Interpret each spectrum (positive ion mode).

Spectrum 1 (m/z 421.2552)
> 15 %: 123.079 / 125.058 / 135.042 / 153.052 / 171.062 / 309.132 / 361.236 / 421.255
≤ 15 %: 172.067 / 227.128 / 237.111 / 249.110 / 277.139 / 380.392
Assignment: Tentative composition C22H38NaO6+. Elutes at 366 s.
Annotated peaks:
- 421.255 = C22H38NaO6+ (precursor)
- 361.236 = C22H33O4+ (H5NaO2 lost)
- 277.139 = C14H22NaO4+
- 249.110 = C12H18NaO4+
- 227.128 = C12H19O4+
- 125.058 = C7H9O2+
- 123.079 = C8H11O+

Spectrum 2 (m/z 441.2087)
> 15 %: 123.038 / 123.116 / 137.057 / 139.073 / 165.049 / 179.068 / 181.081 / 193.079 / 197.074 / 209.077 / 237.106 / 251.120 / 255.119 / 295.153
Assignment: C20H34NaO9+; most likely C20H34O9 as [M+Na]+. No structure assigned. A better scan would help confirm this. Elutes at 367 s.
Annotated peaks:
- 295.153 = C16H23O5+
- 165.049 = C7H10NaO3+
- 123.116 = C9H15+

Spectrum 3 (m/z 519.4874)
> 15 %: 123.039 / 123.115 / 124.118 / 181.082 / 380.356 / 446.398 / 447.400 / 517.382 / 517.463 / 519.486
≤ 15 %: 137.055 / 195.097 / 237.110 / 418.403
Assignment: C33H63N2O2+; most likely C33H62N2O2 as [M+H]+. No structure assigned. A better scan would help confirm this. Elutes at 367 s.
Chance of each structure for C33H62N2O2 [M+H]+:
- CCCCCCCCCCCCCCCCCCCCC1CC(=O)N(C2CC(C)(C)NC(C)(C)C2)C1=O (in silico) (13%)
- none of these (87%)
Annotated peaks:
- 519.486 = C33H63N2O2+ (precursor)
- 446.398 = C29H52NO2+ (C4H11N lost)
- 418.403 = C28H52NO+
- 123.115 = C9H15+

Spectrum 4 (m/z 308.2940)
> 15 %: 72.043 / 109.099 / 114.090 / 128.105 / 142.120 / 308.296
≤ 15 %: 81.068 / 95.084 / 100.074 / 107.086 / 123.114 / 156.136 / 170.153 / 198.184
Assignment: Tentatively the lipid FA 18:2 amide of dimethylamine (C20H37NO, [M+H]+). Elutes at 372 s.
Annotated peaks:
- 308.296 = C20H38NO+ (precursor)
- 198.184 = C12H24NO+
- 170.153 = C10H20NO+
- 156.136 = C9H18NO+
- 142.120 = C8H16NO+
- 128.105 = C7H14NO+
- 123.114 = C9H15+
- 114.090 = C6H12NO+
- 109.099 = C8H13+
- 107.086 = C8H11+
- 100.074 = C5H10NO+
- 95.084 = C7H11+
- 81.068 = C6H9+
- 72.043 = C3H6NO+

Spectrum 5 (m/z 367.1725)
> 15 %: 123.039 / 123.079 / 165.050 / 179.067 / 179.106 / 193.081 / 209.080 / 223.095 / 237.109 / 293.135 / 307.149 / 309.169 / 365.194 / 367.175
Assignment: Tentative composition C19H27O7+. A better scan would help confirm this. Elutes at 374 s.
Annotated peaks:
- 367.175 = C19H27O7+ (precursor)
- 309.169 = C17H25O5+ (C2H2O2 lost)
- 307.149 = C17H23O5+ (C2H4O2 lost)
- 293.135 = C16H21O5+ (C3H6O2 lost)
- 223.095 = C12H15O4+
- 179.106 = C11H15O2+
- 179.067 = C10H11O3+
- 123.079 = C8H11O+

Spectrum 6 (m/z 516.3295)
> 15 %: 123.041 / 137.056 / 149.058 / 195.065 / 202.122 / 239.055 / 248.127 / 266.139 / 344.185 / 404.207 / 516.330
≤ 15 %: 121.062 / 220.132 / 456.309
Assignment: C28H47NNaO6+; most likely C28H47NO6 as [M+Na]+. No structure assigned. A better scan would help confirm this. Elutes at 376 s.
Annotated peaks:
- 516.330 = C28H47NNaO6+ (precursor)
- 456.309 = C28H42NO4+ (H5NaO2 lost)
- 266.139 = C14H20NO4+
- 248.127 = C14H18NO3+
- 220.132 = C13H18NO2+
- 202.122 = C13H16NO+
- 195.065 = C10H11O4+
- 149.058 = C9H9O2+

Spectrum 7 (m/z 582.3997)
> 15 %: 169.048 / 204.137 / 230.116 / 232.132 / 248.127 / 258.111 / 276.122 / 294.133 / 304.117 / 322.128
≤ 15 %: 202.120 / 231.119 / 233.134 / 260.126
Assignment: Ranked ion formulas (unconfirmed): C32H56NO8+ (93% of fragment height). Assuming C32H56NO8+: assigned ions: 304.117 C16H18NO5+, 294.133 C15H20NO5+, 276.122 C15H18NO4+, 260.126 C15H18NO3+, 258.111 C15H16NO3+, 248.127 C14H18NO3+, 232.132 C14H18NO2+, 230.116 C14H16NO2+, 204.137 C13H18NO+, 202.120 C13H16NO+, 169.048 C8H9O4+. Elutes at 378 s.

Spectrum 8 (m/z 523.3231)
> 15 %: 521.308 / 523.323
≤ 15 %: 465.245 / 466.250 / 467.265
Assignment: Ranked ion formulas (unconfirmed): C29H47O8+ (92% of fragment height). Elutes at 378 s.

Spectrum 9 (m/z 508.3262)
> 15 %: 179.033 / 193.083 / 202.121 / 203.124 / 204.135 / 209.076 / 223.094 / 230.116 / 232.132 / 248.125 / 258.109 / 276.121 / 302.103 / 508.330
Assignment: Tentative composition C28H46NO7+. Elutes at 378 s.
Annotated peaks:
- 276.121 = C15H18NO4+
- 258.109 = C15H16NO3+
- 248.125 = C14H18NO3+
- 232.132 = C14H18NO2+
- 230.116 = C14H16NO2+
- 223.094 = C12H15O4+
- 204.135 = C13H18NO+
- 203.124 = C10H19O4+
- 202.121 = C13H16NO+
- 193.083 = C11H13O3+
- 179.033 = C9H7O4+

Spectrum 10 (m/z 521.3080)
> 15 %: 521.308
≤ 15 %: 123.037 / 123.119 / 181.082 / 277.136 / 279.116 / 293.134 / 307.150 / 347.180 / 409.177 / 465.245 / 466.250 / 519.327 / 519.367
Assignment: C27H46NaO8+; most likely C27H46O8 as [M+Na]+. No structure assigned. A better scan would help confirm this. Elutes at 379 s.
Annotated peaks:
- 521.308 = C27H46NaO8+ (precursor)
- 465.245 = C23H38NaO8+ (C4H8 lost)
- 409.177 = C19H30NaO8+
- 347.180 = C18H28NaO5+

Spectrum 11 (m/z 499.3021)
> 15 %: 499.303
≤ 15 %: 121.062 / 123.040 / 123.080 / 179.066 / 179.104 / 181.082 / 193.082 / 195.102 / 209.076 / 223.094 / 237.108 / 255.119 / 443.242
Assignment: Tentative composition C28H44NaO6+. A better scan would help confirm this. Elutes at 382 s.
Annotated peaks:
- 499.303 = C28H44NaO6+ (precursor)
- 193.082 = C9H14NaO3+
- 179.066 = C8H12NaO3+
- 123.080 = C8H11O+
- 121.062 = C6H10NaO+

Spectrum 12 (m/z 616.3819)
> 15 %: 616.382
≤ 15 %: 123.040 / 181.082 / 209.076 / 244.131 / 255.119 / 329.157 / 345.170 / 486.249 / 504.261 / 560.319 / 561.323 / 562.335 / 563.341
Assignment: Precursor loses C4H8 to 560.319. Ranked ion formulas (unconfirmed): C33H55NNaO8+ (95% of fragment height). Elutes at 383 s.

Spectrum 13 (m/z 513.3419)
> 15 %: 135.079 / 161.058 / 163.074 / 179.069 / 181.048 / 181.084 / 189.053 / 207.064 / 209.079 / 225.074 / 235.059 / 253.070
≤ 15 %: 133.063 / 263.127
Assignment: C28H49O8+; most likely C28H48O8 as [M+H]+. No structure assigned. Elutes at 383 s.
Annotated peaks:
- 263.127 = C15H19O4+
- 253.070 = C12H13O6+
- 235.059 = C12H11O5+
- 225.074 = C11H13O5+
- 207.064 = C11H11O4+
- 189.053 = C11H9O3+
- 181.048 = C9H9O4+
- 179.069 = C10H11O3+
- 163.074 = C10H11O2+
- 161.058 = C10H9O2+
- 135.079 = C9H11O+
- 133.063 = C9H9O+

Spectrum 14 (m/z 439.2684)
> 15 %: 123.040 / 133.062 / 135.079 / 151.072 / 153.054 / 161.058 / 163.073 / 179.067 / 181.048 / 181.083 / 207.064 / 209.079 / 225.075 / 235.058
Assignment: C24H39O7+; most likely C24H38O7 as [M+H]+. No structure assigned. Elutes at 384 s.
Annotated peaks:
- 235.058 = C12H11O5+
- 225.075 = C11H13O5+
- 207.064 = C11H11O4+
- 181.048 = C9H9O4+
- 179.067 = C10H11O3+
- 163.073 = C10H11O2+
- 161.058 = C10H9O2+
- 153.054 = C8H9O3+
- 135.079 = C9H11O+
- 133.062 = C9H9O+

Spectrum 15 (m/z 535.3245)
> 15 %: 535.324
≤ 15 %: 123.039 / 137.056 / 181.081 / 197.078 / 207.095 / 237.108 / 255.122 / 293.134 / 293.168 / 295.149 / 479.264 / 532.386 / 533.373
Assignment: C28H48NaO8+; most likely C28H48O8 as [M+Na]+. No structure assigned. Another ion of the same compound would help confirm this. Elutes at 387 s.
Annotated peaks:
- 535.324 = C28H48NaO8+ (precursor)
- 293.168 = C15H26NaO4+
- 255.122 = C13H19O5+

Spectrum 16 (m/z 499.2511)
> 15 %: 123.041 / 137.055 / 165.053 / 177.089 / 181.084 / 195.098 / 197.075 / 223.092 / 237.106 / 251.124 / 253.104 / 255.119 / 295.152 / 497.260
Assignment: Ranked ion formulas (unconfirmed): C23H40NaO10+ (96% of fragment height). Elutes at 387 s.

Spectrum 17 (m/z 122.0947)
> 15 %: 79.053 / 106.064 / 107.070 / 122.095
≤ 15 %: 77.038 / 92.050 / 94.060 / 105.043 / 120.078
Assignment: C8H12N+; most likely C8H11N as [M+H]+. No structure assigned. Elutes at 390 s.

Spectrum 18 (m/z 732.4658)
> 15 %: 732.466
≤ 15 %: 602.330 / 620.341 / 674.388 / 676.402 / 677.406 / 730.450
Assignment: Precursor loses C4H8 to 676.402. Ranked ion formulas (unconfirmed): C41H66NO10+ (100% of fragment height). Elutes at 398 s.

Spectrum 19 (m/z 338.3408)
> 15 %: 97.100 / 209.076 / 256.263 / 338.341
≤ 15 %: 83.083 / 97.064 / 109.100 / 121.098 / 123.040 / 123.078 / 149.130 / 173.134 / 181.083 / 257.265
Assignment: C22H44NO+; most likely C22H43NO as [M+H]+. No structure assigned. A better scan would help confirm this. Elutes at 405 s.
Annotated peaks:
- 338.341 = C22H44NO+ (precursor)
- 256.263 = C16H34NO+ (C6H10 lost)
- 149.130 = C11H17+
- 123.078 = C8H11O+
- 109.100 = C8H13+
- 97.100 = C7H13+
- 97.064 = C6H9O+

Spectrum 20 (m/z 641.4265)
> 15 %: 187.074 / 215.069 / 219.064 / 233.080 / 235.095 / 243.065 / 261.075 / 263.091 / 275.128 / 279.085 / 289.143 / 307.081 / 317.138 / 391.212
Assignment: Tentative composition C35H61O10+. Another ion of the same compound would help confirm this. Elutes at 406 s.
Annotated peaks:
- 307.081 = C15H15O7+
- 289.143 = C17H21O4+
- 279.085 = C14H15O6+
- 275.128 = C16H19O4+
- 263.091 = C14H15O5+
- 261.075 = C14H13O5+
- 243.065 = C14H11O4+
- 235.095 = C13H15O4+
- 233.080 = C13H13O4+
- 219.064 = C12H11O4+
- 215.069 = C13H11O3+
- 187.074 = C12H11O2+

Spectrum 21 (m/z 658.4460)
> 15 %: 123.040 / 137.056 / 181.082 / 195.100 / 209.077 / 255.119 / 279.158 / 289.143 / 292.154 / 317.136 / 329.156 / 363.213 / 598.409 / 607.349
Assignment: Tentative composition C35H64NO10+. Another ion of the same compound would help confirm this. Elutes at 408 s.
Annotated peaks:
- 329.156 = C16H25O7+
- 317.136 = C18H21O5+
- 292.154 = C16H22NO4+
- 279.158 = C16H23O4+
- 255.119 = C13H19O5+
- 195.100 = C11H15O3+

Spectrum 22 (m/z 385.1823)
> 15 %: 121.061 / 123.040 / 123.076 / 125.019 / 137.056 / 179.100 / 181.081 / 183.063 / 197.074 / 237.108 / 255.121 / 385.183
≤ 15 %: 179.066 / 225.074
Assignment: Tentative composition C17H30NaO8+. Elutes at 413 s.
Annotated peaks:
- 385.183 = C17H30NaO8+ (precursor)
- 255.121 = C13H19O5+
- 179.066 = C8H12NaO3+
- 125.019 = C4H6NaO3+
- 123.076 = C6H12NaO+
- 121.061 = C6H10NaO+

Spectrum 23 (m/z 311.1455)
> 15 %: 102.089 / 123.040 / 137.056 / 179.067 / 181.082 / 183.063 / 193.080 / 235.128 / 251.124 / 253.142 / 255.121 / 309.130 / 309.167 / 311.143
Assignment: Tentative composition C14H24NaO6+. A better scan would help confirm this. Elutes at 414 s.
Annotated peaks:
- 311.143 = C14H24NaO6+ (precursor)
- 253.142 = C14H21O4+ (H3NaO2 lost)
- 251.124 = C12H20NaO4+ (C2H4O2 lost)
- 235.128 = C12H20NaO3+ (C2H4O3 lost)
- 179.067 = C8H12NaO3+

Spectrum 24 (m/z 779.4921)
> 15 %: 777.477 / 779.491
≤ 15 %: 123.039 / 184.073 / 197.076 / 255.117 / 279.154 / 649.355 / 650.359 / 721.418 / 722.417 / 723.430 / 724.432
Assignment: Tentative composition C43H71O12+. A better scan would help confirm this. Elutes at 422 s.

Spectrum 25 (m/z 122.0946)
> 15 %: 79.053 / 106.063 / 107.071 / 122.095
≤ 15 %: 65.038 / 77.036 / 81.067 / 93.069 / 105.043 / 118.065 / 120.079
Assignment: C8H12N+; most likely C8H11N as [M+H]+. No structure assigned. Elutes at 427 s.
Chance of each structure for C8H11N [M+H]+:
- 2,4,6-Trimethylpyridine, Cc1cc(C)nc(C)c1 (21%)
- 3,5-Xylidine, Cc1cc(C)cc(N)c1 (4%)
- 2,3-Xylidine, Cc1cccc(N)c1C (3%)
- 2,4-Dimethylaniline, Cc1ccc(N)c(C)c1 (3%)
- none of these (69%)
Annotated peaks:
- 122.095 = C8H12N+ (precursor)
- 106.063 = C7H8N+ (CH4 lost)
- 93.069 = C7H9+ (CH3N lost)
- 79.053 = C6H7+ (C2H5N lost)
- 77.036 = C6H5+ (C2H7N lost)
- 65.038 = C5H5+ (C3H7N lost)

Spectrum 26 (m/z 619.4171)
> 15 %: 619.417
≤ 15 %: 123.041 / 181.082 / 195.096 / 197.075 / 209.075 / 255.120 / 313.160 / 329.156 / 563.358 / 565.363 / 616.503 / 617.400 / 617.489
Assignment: Ranked ion formulas (unconfirmed): C34H60NaO8+ (81% of fragment height). Elutes at 429 s.

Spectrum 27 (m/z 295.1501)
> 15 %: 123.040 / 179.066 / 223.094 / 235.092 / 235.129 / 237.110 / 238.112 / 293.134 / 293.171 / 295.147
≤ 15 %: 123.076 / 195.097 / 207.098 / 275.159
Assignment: Tentative composition C14H24NaO5+. Elutes at 430 s.

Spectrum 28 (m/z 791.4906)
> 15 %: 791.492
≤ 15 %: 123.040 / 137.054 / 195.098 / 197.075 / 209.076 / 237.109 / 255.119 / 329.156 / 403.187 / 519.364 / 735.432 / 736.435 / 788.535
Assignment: Tentative composition C42H72NaO12+. A better scan would help confirm this. Elutes at 432 s.
Annotated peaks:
- 791.492 = C42H72NaO12+ (precursor)
- 197.075 = C8H14NaO4+

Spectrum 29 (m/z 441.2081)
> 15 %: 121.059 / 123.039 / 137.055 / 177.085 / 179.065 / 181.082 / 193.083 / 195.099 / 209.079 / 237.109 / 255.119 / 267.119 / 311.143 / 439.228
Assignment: C20H34NaO9+; most likely C20H34O9 as [M+Na]+. No structure assigned. A better scan would help confirm this. Elutes at 432 s.
Annotated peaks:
- 179.065 = C8H12NaO3+
- 177.085 = C9H14NaO2+

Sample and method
Instrument: impact HD
Preparation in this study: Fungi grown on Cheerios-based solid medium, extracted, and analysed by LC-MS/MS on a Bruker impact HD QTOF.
This injection: material: fungal culture extract; medium: Cheerios-based medium; run type: medium control
Study: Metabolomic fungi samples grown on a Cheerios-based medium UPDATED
